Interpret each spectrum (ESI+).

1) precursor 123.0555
70.0134	1
79.0185	5	C5H3O+ loss of CH4N2
79.0548	3
80.0501	13	C5H6N+ loss of HNCO
81.0704	3
88.0237	3
95.0497	7
95.0609	1	C5H7N2+ loss of CO
95.0862	2
96.0449	8	C5H6NO+ loss of HCN
97.0083	1
100.0250	2
105.0451	1	C6H5N2+ loss of H2O
106.0292	1	C6H4NO+ loss of NH3
118.0351	1
123.0555	100	C6H7N2O+ precursor
Which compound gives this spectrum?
Likely Nicotinamide, NC(=O)c1cccnc1 (C6H6N2O, [M+H]+). Likely class: Pyridines and derivatives. Observed at 404 s.
Candidates for C6H6N2O [M+H]+, with the chance of each: Nicotinamide, NC(=O)c1cccnc1, p=0.83; none of these, p=0.17

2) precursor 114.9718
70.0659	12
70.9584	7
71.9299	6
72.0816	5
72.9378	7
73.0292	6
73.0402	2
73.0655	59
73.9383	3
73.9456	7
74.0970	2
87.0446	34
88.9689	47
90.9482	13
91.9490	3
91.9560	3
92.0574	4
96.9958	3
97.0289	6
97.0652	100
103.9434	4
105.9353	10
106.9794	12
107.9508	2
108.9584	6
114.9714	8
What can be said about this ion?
Reads as iron adduct ion (FeC2H5NO+). This scan alone may not settle the call. Observed at 406 s.

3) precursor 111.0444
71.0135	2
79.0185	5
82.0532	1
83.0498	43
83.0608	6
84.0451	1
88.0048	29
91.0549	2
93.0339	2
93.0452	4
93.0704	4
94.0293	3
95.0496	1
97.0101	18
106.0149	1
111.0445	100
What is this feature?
Ion formula probably C6H7O2+. Observed at 405 s.

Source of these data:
MS platform: Q Exactive
Sample: run type: medium control; medium: MYM; extract: methanol
Dataset: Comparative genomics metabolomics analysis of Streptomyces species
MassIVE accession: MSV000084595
